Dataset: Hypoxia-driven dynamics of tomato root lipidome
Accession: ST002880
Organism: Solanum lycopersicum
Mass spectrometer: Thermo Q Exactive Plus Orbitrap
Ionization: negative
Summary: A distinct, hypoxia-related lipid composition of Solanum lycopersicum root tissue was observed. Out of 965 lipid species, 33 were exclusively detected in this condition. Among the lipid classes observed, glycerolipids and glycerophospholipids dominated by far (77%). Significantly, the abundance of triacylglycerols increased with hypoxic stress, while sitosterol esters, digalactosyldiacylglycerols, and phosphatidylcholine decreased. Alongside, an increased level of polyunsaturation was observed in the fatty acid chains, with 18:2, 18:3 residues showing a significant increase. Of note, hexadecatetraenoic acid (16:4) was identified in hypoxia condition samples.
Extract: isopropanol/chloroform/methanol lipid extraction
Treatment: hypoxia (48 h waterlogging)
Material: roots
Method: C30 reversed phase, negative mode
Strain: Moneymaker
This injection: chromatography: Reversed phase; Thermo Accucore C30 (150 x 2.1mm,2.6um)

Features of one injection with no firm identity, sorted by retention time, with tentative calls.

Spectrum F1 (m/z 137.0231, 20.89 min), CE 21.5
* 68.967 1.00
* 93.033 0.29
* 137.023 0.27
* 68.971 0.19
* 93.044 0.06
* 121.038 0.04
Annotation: Reads as inorganic or metal-containing ion. This scan alone may not settle the call.

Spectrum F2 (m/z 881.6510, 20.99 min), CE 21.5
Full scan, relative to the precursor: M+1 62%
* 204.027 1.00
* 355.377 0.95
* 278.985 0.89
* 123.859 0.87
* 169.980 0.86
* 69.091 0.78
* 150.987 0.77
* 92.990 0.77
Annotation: Ion formula probably C54H89O9-. This scan alone may not settle the call. Some main peaks are unassigned, so the spectrum may be mixed.

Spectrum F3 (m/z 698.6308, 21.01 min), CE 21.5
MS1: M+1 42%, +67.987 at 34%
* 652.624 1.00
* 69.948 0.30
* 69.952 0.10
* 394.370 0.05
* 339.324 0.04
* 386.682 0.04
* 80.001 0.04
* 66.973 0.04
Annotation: Ion formula C42H84NO6-; adduct and structure open. Likely class: Sphingolipids. This scan alone may not settle the call.
Peak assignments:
- 394.370 C25H48NO2-
- 652.624 C41H82NO4- (loss of CH2O2)

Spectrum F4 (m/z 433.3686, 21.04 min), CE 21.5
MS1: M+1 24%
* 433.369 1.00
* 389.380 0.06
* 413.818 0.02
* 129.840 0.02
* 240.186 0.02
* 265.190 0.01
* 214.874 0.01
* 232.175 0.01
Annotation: Ion formula probably C28H49O3-.

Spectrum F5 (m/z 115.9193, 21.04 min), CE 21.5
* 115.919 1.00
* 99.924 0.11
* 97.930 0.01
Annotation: Reads as inorganic or metal-containing ion. This scan alone may not settle the call.

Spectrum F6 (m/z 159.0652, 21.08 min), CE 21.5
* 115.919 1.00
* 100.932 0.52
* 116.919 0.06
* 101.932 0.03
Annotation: Reads as inorganic or metal-containing ion. The spectrum may be mixed.

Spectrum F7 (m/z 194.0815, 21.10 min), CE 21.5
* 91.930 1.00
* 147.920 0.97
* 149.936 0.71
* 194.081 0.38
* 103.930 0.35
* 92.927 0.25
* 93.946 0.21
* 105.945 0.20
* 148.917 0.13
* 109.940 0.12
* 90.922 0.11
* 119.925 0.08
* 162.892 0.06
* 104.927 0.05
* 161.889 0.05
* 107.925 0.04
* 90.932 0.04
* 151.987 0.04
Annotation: Reads as inorganic or metal-containing ion. The spectrum may be mixed.

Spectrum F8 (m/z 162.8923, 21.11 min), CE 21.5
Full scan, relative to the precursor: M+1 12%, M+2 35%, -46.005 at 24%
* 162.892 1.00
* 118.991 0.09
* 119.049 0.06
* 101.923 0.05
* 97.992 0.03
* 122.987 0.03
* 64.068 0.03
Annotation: Reads as inorganic or metal-containing ion. This scan alone may not settle the call.

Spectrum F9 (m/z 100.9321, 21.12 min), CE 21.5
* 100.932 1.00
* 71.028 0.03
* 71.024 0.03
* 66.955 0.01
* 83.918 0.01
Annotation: Reads as inorganic or metal-containing ion. This scan alone may not settle the call.

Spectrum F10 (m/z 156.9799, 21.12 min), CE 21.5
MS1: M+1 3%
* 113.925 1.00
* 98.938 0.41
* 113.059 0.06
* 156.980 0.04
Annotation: Reads as inorganic or metal-containing ion.

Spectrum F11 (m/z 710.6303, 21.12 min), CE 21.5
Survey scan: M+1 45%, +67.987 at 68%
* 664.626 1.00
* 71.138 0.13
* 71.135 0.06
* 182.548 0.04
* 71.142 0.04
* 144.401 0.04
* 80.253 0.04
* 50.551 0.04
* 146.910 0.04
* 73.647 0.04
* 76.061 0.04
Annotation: Ion formula C43H84NO6-; adduct and structure open.
Peak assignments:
- 664.626 C42H82NO4- (loss of CH2O2)

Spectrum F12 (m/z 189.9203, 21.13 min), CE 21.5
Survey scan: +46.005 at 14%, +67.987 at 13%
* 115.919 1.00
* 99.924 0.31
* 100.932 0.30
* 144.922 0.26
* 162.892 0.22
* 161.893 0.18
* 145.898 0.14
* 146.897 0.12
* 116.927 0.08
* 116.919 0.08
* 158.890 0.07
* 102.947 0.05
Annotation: Reads as inorganic or metal-containing ion.

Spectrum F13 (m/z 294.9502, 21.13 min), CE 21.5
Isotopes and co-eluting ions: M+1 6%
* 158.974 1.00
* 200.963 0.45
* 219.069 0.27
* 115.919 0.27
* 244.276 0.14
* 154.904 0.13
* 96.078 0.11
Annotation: Reads as inorganic or metal-containing ion.

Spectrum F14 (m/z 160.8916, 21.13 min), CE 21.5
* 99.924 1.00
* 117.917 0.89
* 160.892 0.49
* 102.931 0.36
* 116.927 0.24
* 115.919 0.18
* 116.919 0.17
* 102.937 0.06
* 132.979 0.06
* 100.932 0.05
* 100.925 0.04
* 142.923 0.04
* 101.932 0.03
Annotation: Reads as inorganic or metal-containing ion. The spectrum may be mixed.

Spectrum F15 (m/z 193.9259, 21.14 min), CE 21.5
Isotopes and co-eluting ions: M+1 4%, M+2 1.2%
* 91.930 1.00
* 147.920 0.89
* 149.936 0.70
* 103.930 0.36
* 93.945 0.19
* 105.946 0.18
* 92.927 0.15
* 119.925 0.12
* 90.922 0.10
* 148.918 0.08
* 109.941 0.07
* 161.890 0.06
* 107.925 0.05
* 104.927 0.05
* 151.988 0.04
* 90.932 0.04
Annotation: Reads as inorganic or metal-containing ion.
